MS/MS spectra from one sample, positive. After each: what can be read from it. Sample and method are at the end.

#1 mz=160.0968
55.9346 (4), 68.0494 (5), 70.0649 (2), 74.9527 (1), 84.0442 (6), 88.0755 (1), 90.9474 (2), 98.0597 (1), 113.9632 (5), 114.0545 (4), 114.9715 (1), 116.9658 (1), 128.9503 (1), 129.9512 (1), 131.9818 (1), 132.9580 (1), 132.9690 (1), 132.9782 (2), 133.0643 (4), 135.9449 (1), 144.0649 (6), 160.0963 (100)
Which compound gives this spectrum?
Tentative composition C7H14NO3+. The call may need more than this one scan.

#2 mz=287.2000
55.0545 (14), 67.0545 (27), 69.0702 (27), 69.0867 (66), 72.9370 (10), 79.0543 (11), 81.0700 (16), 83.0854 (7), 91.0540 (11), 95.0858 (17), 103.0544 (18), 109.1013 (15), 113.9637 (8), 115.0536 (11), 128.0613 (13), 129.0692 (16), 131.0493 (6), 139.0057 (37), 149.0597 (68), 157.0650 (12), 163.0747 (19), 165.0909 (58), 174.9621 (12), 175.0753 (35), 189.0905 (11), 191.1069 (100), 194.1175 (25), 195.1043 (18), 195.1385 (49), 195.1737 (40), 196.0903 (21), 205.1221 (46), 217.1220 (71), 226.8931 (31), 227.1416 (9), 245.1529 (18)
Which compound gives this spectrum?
Ion C19H27O2+, likely [M+H]+ of C19H26O2; structure open. (p = 0.77).
Peak formulas, by exact mass: 55.0545: C4H7+; 67.0545: C5H7+; 69.0702: C5H9+; 79.0543: C6H7+; 81.0700: C6H9+; 83.0854: C6H11+; 91.0540: C7H7+; 95.0858: C7H11+; 103.0544: C8H7+; 109.1013: C8H13+; 115.0536: C9H7+; 128.0613: C10H8+•; 129.0692: C10H9+; 131.0493: C9H7O+; 149.0597: C9H9O2+; 157.0650: C11H9O+; 163.0747: C10H11O2+; 165.0909: C10H13O2+; 175.0753: C11H11O2+; 189.0905: C12H13O2+ loss of C7H14; 191.1069: C12H15O2+ loss of C7H12; 195.1385: C12H19O2+ loss of C7H8; 195.1737: C13H23O+ loss of C6H4O; 205.1221: C13H17O2+ loss of C6H10; 217.1220: C14H17O2+ loss of C5H10; 245.1529: C16H21O2+ loss of C3H6
Candidates for C19H26O2 [M+H]+, with the chance of each: CC(C)C1=CC(=O)C2=C(CC3C(C)(C)CCCC23C)C1=O: 7%; CC(C)C1=CC2=C(C(=O)C1=O)C1CCCC(C)(C)C1CC2: 4%; something else: 89%

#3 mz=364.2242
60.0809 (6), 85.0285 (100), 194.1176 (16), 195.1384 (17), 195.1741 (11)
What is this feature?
By mass alone: 85.0285 C4H5O2+, 60.0809 C3H10N+. Possible markers: 85.0285 (the acylcarnitine marker). Candidate ion formulas, none certain: C17H35NO5P+, score 0.22.

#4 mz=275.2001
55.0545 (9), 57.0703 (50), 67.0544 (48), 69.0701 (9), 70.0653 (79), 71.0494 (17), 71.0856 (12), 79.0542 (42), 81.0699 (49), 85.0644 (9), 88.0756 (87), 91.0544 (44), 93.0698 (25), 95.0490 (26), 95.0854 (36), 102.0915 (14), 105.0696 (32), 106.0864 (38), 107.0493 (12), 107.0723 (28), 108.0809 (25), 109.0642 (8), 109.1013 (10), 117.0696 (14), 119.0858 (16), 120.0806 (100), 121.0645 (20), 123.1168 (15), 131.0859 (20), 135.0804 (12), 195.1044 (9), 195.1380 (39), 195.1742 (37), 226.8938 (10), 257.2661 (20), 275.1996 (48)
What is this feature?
By mass alone: 135.0804 C9H11O+, 131.0859 C10H11+, 123.1168 C9H15+, 119.0858 C9H11+, 117.0696 C9H9+, 109.1013 C8H13+, 107.0493 C7H7O+, 105.0696 C8H9+, 95.0854 C7H11+, 95.0490 C6H7O+, 93.0698 C7H9+, 91.0544 C7H7+, 81.0699 C6H9+, 79.0542 C6H7+, 71.0856 C5H11+, 71.0494 C4H7O+, 70.0653 C4H8N+, 69.0701 C5H9+, 67.0544 C5H7+, 57.0703 C4H9+, 55.0545 C4H7+. Possible markers: 91.0544 (benzyl or tropylium), 70.0653 (proline immonium).

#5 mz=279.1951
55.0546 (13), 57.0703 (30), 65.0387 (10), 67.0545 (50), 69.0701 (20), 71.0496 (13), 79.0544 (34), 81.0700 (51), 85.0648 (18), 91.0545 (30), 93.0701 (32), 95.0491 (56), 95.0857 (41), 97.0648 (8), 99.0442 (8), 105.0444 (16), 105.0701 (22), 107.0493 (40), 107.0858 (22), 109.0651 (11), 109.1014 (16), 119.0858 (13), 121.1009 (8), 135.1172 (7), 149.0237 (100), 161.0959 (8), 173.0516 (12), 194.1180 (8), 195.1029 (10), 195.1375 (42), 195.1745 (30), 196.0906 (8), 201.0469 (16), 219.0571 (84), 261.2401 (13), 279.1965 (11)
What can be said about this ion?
Ion C17H27O3+, likely [M+H]+ of C17H26O3; structure open. (p = 0.70).
Peak formulas, by exact mass: 55.0546: C4H7+; 57.0703: C4H9+; 65.0387: C5H5+; 67.0545: C5H7+; 69.0701: C5H9+; 71.0496: C4H7O+; 79.0544: C6H7+; 81.0700: C6H9+; 85.0648: C5H9O+; 91.0545: C7H7+; 93.0701: C7H9+; 95.0491: C6H7O+; 95.0857: C7H11+; 97.0648: C6H9O+; 99.0442: C5H7O2+; 105.0701: C8H9+; 107.0493: C7H7O+; 107.0858: C8H11+; 109.0651: C7H9O+; 109.1014: C8H13+; 119.0858: C9H11+; 121.1009: C9H13+; 135.1172: C10H15+; 161.0959: C11H13O+; 195.1375: C12H19O2+ loss of C5H8O; 195.1745: C13H23O+ loss of C4H4O2; 279.1965: C17H27O3+ precursor
Candidates for C17H26O3 [M+H]+, with the chance of each: Panaxacol, CCCCCCCC(O)C(O)CC#CC#CC(=O)CC: 6%; 3-dodec-11-ynylidene-5-hydroxyoxan-2-one, C#CCCCCCCCCCC=C1CC(O)COC1=O: 4%; 3-dodec-11-ynylidene-5-(hydroxymethyl)oxolan-2-one, C#CCCCCCCCCCC=C1CC(CO)OC1=O: 3%; something else: 87%

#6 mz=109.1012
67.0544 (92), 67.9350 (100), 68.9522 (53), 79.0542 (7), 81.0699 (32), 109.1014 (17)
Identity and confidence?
Ion formula C8H13+; adduct and structure open. Some main peaks are unassigned, so the spectrum may be mixed.

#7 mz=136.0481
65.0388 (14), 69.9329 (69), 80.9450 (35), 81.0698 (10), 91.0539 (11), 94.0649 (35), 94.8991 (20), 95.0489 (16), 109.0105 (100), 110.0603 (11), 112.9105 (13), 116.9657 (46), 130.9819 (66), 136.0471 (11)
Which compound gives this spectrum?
By mass alone: 81.0698 C6H9+.

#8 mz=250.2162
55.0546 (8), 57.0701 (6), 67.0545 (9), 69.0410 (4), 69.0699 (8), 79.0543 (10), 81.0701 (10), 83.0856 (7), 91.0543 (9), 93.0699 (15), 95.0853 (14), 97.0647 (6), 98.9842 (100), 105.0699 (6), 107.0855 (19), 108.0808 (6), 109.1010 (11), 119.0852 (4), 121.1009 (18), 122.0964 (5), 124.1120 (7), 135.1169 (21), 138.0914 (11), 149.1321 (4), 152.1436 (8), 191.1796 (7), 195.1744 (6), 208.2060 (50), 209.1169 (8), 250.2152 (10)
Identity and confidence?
Tentative composition C16H28NO+. (p = 0.58).
Peak formulas, by exact mass: 55.0546: C4H7+; 57.0701: C4H9+; 67.0545: C5H7+; 69.0699: C5H9+; 79.0543: C6H7+; 81.0701: C6H9+; 83.0856: C6H11+; 91.0543: C7H7+; 93.0699: C7H9+; 95.0853: C7H11+; 97.0647: C6H9O+; 105.0699: C8H9+; 107.0855: C8H11+; 108.0808: C7H10N+; 109.1010: C8H13+; 119.0852: C9H11+; 121.1009: C9H13+; 122.0964: C8H12N+; 124.1120: C8H14N+; 135.1169: C10H15+; 138.0914: C8H12NO+; 149.1321: C11H17+; 152.1436: C10H18N+ loss of C6H10O; 191.1796: C14H23+ loss of C2H5NO; 195.1744: C13H23O+ loss of C3H5N; 208.2060: C14H26N+ loss of C2H2O; 250.2152: C16H28NO+ precursor

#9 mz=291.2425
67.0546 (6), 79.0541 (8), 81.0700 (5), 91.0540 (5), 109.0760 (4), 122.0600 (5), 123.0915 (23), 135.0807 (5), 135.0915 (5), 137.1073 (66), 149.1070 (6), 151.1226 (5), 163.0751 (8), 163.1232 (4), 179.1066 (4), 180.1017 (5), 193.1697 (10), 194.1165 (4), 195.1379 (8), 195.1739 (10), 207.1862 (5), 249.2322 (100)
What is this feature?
Tentative composition C18H31N2O+. (p = 0.60).
Peak formulas, by exact mass: 67.0546: C5H7+; 79.0541: C6H7+; 81.0700: C6H9+; 91.0540: C7H7+; 109.0760: C6H9N2+; 122.0600: C7H8NO+; 123.0915: C7H11N2+; 135.0807: C9H11O+; 135.0915: C8H11N2+; 137.1073: C8H13N2+; 149.1070: C9H13N2+; 151.1226: C9H15N2+; 163.1232: C10H15N2+; 193.1697: C12H21N2+ loss of C6H10O; 195.1739: C13H23O+ loss of C5H8N2; 207.1862: C13H23N2+ loss of C5H8O; 249.2322: C16H29N2+ loss of C2H2O

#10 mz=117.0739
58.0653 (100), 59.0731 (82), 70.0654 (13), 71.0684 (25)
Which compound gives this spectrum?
Neutral losses: CH2O2 to 71.0684.

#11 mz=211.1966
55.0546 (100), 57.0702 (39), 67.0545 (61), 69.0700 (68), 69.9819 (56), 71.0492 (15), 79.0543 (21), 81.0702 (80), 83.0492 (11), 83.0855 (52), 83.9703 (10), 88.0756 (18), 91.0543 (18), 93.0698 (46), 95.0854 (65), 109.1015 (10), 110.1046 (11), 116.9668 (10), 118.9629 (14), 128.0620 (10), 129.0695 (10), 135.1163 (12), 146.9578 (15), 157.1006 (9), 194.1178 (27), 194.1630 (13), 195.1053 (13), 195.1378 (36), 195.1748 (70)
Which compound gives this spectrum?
No annotation.

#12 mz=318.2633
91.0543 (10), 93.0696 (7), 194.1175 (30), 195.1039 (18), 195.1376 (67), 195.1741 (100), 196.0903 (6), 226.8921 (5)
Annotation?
By mass alone: 93.0696 C7H9+, 91.0543 C7H7+.

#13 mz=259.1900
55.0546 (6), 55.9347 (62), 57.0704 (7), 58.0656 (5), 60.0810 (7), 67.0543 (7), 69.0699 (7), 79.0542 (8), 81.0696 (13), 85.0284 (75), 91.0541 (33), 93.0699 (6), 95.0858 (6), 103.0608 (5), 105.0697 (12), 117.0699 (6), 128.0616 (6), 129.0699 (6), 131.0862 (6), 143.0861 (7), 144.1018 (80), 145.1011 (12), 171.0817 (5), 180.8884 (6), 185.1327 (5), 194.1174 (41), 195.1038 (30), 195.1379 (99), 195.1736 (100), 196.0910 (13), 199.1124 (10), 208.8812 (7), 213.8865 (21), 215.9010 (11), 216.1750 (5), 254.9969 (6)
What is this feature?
Ion C14H27O4+, likely [M+H]+ of C14H26O4; structure open. (p = 0.80).
Peak formulas, by exact mass: 55.0546: C4H7+; 57.0704: C4H9+; 67.0543: C5H7+; 69.0699: C5H9+; 79.0542: C6H7+; 81.0696: C6H9+; 85.0284: C4H5O2+; 91.0541: C7H7+; 93.0699: C7H9+; 95.0858: C7H11+; 105.0697: C8H9+; 117.0699: C9H9+; 129.0699: C10H9+; 131.0862: C10H11+; 143.0861: C11H11+; 145.1011: C11H13+; 195.1379: C12H19O2+ loss of C2H8O2; 195.1736: C13H23O+ loss of CH2O2 + H2O

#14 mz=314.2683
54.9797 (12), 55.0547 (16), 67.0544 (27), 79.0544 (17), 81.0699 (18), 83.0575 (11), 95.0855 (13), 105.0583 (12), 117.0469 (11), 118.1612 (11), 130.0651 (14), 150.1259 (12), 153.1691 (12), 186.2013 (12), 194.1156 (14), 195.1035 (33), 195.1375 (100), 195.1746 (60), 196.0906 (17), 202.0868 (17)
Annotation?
Tentative composition C18H36NO3+. Some main peaks are unassigned, so the spectrum may be mixed.

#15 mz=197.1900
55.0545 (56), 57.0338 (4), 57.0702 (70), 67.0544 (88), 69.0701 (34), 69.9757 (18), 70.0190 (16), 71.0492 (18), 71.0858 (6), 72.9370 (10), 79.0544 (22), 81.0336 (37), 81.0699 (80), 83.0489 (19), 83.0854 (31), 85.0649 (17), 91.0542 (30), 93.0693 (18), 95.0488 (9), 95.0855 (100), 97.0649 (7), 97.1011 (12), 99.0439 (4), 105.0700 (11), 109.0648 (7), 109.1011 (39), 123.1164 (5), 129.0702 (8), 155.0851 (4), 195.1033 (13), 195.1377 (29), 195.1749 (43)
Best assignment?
Tentative composition C13H25O+. The call may need more than this one scan. (p = 0.84).
Peak formulas, by exact mass: 55.0545: C4H7+; 57.0338: C3H5O+; 57.0702: C4H9+; 67.0544: C5H7+; 69.0701: C5H9+; 71.0492: C4H7O+; 71.0858: C5H11+; 79.0544: C6H7+; 81.0699: C6H9+; 83.0489: C5H7O+; 83.0854: C6H11+; 85.0649: C5H9O+; 93.0693: C7H9+; 95.0855: C7H11+; 97.0649: C6H9O+; 97.1011: C7H13+; 109.1011: C8H13+ loss of C5H12O; 123.1164: C9H15+ loss of C4H10O

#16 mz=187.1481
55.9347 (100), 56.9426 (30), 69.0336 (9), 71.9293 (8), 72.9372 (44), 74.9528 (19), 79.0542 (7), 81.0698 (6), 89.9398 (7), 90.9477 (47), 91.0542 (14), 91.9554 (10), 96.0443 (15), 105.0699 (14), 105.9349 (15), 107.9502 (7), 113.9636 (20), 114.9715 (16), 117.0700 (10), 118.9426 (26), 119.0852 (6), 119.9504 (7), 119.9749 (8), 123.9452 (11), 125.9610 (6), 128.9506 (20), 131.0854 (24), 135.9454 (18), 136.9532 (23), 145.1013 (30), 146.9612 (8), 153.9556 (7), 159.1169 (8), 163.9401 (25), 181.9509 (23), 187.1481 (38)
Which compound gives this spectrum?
Tentative composition C14H19+. The call may need more than this one scan. Some main peaks are unassigned, so the spectrum may be mixed.
